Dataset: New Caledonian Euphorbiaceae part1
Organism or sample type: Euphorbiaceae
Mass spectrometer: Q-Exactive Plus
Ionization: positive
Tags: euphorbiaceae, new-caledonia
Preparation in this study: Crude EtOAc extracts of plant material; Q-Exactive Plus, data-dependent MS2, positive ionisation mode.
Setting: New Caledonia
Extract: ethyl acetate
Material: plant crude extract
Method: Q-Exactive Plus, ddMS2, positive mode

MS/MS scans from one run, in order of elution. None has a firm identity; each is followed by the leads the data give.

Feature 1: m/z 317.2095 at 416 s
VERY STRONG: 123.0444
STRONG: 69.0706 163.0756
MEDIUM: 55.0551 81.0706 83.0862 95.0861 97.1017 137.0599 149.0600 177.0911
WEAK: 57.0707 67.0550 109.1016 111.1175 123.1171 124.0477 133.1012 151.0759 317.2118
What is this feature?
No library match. No formula scored well. Small ions: 97.1017 C7H13+, 95.0861 C7H11+, 83.0862 C6H11+, 81.0706 C6H9+, 69.0706 C5H9+, 55.0551 C4H7+.

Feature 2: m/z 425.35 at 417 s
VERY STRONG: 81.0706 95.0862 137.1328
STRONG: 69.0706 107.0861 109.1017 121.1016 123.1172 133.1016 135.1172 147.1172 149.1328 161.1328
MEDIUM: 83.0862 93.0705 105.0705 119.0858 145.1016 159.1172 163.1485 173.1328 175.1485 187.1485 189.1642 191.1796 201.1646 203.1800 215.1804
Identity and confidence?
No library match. No formula scored well. Small ions: 137.1328 C10H17+, 119.0858 C9H11+, 109.1017 C8H13+, 107.0861 C8H11+, 105.0705 C8H9+, 95.0862 C7H11+, 93.0705 C7H9+, 83.0862 C6H11+, 81.0706 C6H9+, 69.0706 C5H9+.

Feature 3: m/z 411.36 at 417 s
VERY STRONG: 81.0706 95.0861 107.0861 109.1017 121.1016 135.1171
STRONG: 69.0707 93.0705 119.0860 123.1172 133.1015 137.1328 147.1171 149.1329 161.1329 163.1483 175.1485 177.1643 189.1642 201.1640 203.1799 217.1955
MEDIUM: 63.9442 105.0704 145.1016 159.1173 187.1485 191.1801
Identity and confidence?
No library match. No formula scored well. Small ions: 137.1328 C10H17+, 119.0860 C9H11+, 109.1017 C8H13+, 107.0861 C8H11+, 105.0704 C8H9+, 95.0861 C7H11+, 93.0705 C7H9+, 81.0706 C6H9+, 69.0707 C5H9+.

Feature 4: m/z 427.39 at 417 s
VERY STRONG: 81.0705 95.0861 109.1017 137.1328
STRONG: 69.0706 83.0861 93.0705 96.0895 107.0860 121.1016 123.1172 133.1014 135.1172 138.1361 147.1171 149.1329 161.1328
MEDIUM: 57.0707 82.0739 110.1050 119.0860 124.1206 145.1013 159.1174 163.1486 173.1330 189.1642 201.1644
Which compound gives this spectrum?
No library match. No formula scored well. Small ions: 137.1328 C10H17+, 119.0860 C9H11+, 109.1017 C8H13+, 107.0860 C8H11+, 95.0861 C7H11+, 93.0705 C7H9+, 83.0861 C6H11+, 81.0705 C6H9+, 69.0706 C5H9+, 57.0707 C4H9+.

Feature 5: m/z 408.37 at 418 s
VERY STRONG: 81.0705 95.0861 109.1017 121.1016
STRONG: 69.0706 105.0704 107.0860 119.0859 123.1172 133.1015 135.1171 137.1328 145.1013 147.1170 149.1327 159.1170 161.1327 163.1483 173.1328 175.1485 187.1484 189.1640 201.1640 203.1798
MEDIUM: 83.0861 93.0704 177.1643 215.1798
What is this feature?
Best ion formula, uncertain: C30H47+. What was isolated is the M+1 isotope of that ion. Estimated probability 0.85.

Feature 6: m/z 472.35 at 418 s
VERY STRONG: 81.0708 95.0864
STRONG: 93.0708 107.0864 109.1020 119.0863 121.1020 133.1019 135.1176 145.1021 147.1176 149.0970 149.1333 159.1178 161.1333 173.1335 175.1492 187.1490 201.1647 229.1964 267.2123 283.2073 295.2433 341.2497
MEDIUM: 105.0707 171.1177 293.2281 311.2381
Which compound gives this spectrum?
Composition C30H47O4+; not identified further. What was isolated is the M+1 isotope of that ion. Estimated probability 0.96.

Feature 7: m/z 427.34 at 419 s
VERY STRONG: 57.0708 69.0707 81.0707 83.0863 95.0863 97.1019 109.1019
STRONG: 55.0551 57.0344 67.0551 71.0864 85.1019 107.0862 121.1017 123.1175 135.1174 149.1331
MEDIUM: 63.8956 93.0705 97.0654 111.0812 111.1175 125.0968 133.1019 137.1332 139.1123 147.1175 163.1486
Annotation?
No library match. No formula scored well. Small ions: 137.1332 C10H17+, 125.0968 C8H13O+, 111.1175 C8H15+, 111.0812 C7H11O+, 109.1019 C8H13+, 107.0862 C8H11+, 97.1019 C7H13+, 97.0654 C6H9O+, 95.0863 C7H11+, 93.0705 C7H9+, 85.1019 C6H13+, 83.0863 C6H11+, 81.0707 C6H9+, 71.0864 C5H11+, 69.0707 C5H9+, 67.0551 C5H7+, 57.0708 C4H9+, 57.0344 C3H5O+, 55.0551 C4H7+.

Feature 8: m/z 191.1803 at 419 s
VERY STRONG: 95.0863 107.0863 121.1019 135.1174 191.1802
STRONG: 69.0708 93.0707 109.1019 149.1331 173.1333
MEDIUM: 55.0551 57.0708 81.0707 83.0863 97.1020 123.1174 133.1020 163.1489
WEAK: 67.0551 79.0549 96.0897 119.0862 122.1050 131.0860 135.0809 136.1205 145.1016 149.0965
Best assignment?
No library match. No formula scored well. Small ions: 109.1019 C8H13+, 107.0863 C8H11+, 97.1020 C7H13+, 95.0863 C7H11+, 93.0707 C7H9+, 83.0863 C6H11+, 81.0707 C6H9+, 69.0708 C5H9+, 57.0708 C4H9+, 55.0551 C4H7+.

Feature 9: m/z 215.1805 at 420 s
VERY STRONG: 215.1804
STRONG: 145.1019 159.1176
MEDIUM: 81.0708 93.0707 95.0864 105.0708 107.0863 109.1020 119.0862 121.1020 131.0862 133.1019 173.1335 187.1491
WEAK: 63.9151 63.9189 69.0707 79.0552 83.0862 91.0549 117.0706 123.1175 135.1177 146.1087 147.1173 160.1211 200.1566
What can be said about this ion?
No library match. No formula scored well. Small ions: 131.0862 C10H11+, 119.0862 C9H11+, 109.1020 C8H13+, 107.0863 C8H11+, 105.0708 C8H9+, 95.0864 C7H11+, 93.0707 C7H9+, 81.0708 C6H9+, 69.0707 C5H9+.

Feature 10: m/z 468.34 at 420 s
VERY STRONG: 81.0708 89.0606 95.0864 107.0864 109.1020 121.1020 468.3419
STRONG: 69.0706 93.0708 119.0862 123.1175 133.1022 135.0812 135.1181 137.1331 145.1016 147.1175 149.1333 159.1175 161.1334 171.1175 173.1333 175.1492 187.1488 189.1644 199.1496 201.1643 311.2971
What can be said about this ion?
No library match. No formula scored well. Small ions: 171.1175 C13H15+, 137.1331 C10H17+, 135.0812 C9H11O+, 119.0862 C9H11+, 109.1020 C8H13+, 107.0864 C8H11+, 95.0864 C7H11+, 93.0708 C7H9+, 89.0606 C4H9O2+, 81.0708 C6H9+, 69.0706 C5H9+. Commonly read as 89.0606 (polyethylene glycol unit), though other structures fit.

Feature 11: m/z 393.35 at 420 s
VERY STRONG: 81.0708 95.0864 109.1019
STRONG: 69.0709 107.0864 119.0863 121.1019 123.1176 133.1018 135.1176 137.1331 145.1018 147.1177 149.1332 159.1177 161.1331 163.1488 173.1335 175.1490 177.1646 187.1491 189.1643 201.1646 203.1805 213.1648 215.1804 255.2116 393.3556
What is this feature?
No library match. No formula scored well. Small ions: 137.1331 C10H17+, 119.0863 C9H11+, 109.1019 C8H13+, 107.0864 C8H11+, 95.0864 C7H11+, 81.0708 C6H9+, 69.0709 C5H9+.

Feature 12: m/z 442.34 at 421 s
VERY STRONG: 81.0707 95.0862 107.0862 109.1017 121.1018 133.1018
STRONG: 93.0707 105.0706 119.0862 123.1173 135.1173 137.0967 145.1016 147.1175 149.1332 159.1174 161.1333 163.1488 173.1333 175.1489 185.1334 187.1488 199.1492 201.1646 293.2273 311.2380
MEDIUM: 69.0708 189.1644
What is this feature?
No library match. No formula scored well. Small ions: 137.0967 C9H13O+, 119.0862 C9H11+, 109.1017 C8H13+, 107.0862 C8H11+, 105.0706 C8H9+, 95.0862 C7H11+, 93.0707 C7H9+, 81.0707 C6H9+, 69.0708 C5H9+.

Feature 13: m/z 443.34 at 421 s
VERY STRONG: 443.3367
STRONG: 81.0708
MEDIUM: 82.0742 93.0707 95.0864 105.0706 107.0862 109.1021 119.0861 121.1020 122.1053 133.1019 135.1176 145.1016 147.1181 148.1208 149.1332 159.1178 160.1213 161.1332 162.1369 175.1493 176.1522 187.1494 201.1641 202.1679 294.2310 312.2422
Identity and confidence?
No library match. No formula scored well. Small ions: 119.0861 C9H11+, 109.1021 C8H13+, 107.0862 C8H11+, 105.0706 C8H9+, 95.0864 C7H11+, 93.0707 C7H9+, 81.0708 C6H9+.

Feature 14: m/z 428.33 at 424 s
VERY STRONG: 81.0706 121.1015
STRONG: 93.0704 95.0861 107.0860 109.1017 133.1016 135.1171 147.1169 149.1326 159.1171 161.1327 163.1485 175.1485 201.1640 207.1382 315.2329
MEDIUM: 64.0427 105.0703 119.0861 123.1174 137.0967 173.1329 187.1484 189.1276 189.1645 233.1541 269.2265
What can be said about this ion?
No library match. No formula scored well. Small ions: 119.0861 C9H11+, 109.1017 C8H13+, 107.0860 C8H11+, 105.0703 C8H9+, 95.0861 C7H11+, 93.0704 C7H9+, 81.0706 C6H9+.

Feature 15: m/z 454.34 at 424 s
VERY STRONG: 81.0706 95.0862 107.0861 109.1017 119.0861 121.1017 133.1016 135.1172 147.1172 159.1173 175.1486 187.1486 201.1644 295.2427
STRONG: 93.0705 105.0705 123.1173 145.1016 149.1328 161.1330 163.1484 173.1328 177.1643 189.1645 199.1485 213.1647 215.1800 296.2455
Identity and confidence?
Composition C30H45O3+; not identified further. What was isolated is the M+1 isotope of that ion. Estimated probability 0.96.

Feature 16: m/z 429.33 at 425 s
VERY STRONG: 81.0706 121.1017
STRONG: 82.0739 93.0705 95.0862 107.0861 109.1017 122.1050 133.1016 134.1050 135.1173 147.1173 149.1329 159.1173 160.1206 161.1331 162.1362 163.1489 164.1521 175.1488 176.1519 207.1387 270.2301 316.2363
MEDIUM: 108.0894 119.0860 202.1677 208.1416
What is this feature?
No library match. No formula scored well. Small ions: 119.0860 C9H11+, 109.1017 C8H13+, 107.0861 C8H11+, 95.0862 C7H11+, 93.0705 C7H9+, 81.0706 C6H9+.

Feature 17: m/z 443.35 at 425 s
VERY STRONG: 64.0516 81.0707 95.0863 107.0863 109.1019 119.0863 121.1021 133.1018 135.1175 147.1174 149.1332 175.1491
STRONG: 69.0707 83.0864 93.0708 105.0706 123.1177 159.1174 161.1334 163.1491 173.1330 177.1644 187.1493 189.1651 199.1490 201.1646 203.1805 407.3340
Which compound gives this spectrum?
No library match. No formula scored well. Small ions: 119.0863 C9H11+, 109.1019 C8H13+, 107.0863 C8H11+, 105.0706 C8H9+, 95.0863 C7H11+, 93.0708 C7H9+, 83.0864 C6H11+, 81.0707 C6H9+, 69.0707 C5H9+.

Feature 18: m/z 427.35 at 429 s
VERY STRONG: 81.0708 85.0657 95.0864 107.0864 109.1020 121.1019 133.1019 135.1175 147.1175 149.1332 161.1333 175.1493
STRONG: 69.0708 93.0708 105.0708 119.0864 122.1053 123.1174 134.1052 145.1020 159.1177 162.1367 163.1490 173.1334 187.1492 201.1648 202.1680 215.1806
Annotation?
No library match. No formula scored well. Small ions: 119.0864 C9H11+, 109.1020 C8H13+, 107.0864 C8H11+, 105.0708 C8H9+, 95.0864 C7H11+, 93.0708 C7H9+, 85.0657 C5H9O+, 81.0708 C6H9+, 69.0708 C5H9+.

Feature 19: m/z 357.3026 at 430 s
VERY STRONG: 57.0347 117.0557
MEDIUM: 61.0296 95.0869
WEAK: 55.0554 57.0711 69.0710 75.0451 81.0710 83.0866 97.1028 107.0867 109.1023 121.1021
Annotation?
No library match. No formula scored well. Small ions: 117.0557 C5H9O3+, 61.0296 C2H5O2+, 57.0347 C3H5O+.
